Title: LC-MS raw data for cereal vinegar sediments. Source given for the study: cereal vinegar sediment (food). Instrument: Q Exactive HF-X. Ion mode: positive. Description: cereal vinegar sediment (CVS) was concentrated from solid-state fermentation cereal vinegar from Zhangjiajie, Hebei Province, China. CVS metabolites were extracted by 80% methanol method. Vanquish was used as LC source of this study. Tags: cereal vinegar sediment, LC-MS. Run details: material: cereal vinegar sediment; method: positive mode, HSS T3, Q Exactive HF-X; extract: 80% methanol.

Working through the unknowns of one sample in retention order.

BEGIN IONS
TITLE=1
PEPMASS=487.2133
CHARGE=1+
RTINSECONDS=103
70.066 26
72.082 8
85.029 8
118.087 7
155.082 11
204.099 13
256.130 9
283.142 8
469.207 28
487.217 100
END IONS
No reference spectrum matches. Candidate ion formulas, none certain: C19H31N6O9+ (96% of fragment height). Low-mass fragments fit 155.082 C7H11N2O2+, 118.087 C5H12NO2+, 85.029 C4H5O2+, 72.082 C4H10N+, 70.066 C4H8N+. Possible markers: 70.066 (proline immonium).

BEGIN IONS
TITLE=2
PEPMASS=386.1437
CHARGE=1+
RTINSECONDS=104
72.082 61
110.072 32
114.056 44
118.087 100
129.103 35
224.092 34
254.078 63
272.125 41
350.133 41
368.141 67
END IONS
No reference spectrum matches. No confident formula. Mass differences fit C6H10O5 to 224.092. Low-mass fragments fit 129.103 C6H13N2O+, 118.087 C5H12NO2+, 114.056 C5H8NO2+, 110.072 C5H8N3+, 72.082 C4H10N+. Possible markers: 110.072 (histidine immonium).

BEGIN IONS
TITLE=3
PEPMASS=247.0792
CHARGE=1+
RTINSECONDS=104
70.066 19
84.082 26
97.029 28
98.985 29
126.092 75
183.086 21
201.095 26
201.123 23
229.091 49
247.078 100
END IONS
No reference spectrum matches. No confident formula. Low-mass fragments fit 126.092 C7H12NO+, 97.029 C5H5O2+, 84.082 C5H10N+, 70.066 C4H8N+. Possible markers: 84.082 (lysine or pipecolate immonium), 70.066 (proline immonium).

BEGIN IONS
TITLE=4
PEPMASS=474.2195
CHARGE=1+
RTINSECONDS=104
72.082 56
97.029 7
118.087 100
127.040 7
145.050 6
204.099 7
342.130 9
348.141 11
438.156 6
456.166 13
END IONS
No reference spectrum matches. No confident formula. Low-mass fragments fit 145.050 C6H9O4+, 127.040 C6H7O3+, 118.087 C5H12NO2+, 97.029 C5H5O2+, 72.082 C4H10N+.

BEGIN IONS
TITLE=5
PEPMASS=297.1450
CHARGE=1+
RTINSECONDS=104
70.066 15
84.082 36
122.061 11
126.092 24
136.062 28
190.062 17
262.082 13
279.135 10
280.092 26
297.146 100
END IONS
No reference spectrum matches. No confident formula. Mass differences fit H2O to 279.135. Low-mass fragments fit 136.062 C5H6N5+, 126.092 C7H12NO+, 122.061 C7H8NO+, 84.082 C5H10N+, 70.066 C4H8N+. Possible markers: 136.062 (protonated adenine), 84.082 (lysine or pipecolate immonium), 70.066 (proline immonium).

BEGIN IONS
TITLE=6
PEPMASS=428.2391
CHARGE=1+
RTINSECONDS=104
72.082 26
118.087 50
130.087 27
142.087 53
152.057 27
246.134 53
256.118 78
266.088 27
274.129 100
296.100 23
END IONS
Best ion formula, uncertain: C20H34N3O7+. (p = 0.53).
Annotated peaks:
- 72.082 = C4H10N+
- 118.087 = C5H12NO2+
- 130.087 = C6H12NO2+
- 142.087 = C7H12NO2+
- 246.134 = C11H20NO5+ (loss of C9H14N2O2)
- 256.118 = C12H18NO5+ (loss of C8H16N2O2)
- 274.129 = C12H20NO6+ (loss of C8H14N2O)

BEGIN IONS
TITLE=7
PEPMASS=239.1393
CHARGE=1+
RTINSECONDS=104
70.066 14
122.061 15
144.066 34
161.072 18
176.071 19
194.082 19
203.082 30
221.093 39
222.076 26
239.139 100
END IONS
Likely calcium adduct ion: CaC6H23N4O3+. (p = 0.54)

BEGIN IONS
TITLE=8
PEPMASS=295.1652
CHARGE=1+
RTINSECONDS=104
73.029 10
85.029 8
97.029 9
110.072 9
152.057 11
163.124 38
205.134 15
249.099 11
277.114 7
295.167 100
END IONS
Best ion formula, uncertain: C15H23N2O4+. The call may need more than this one scan. (p = 0.54).
Ranked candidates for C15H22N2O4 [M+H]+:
- H-Tyr-Ile-OH, CCC(C)C(NC(=O)C(N)Cc1ccc(O)cc1)C(=O)O, p=11%
- none of these, p=89%
Annotated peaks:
- 73.029 = C3H5O2+
- 85.029 = C4H5O2+
- 97.029 = C5H5O2+ (loss of C10H18N2O2)
- 163.124 = C10H15N2+ (loss of C5H8O4)
- 205.134 = C12H17N2O+ (loss of C3H6O3)
- 295.167 = C15H23N2O4+ precursor
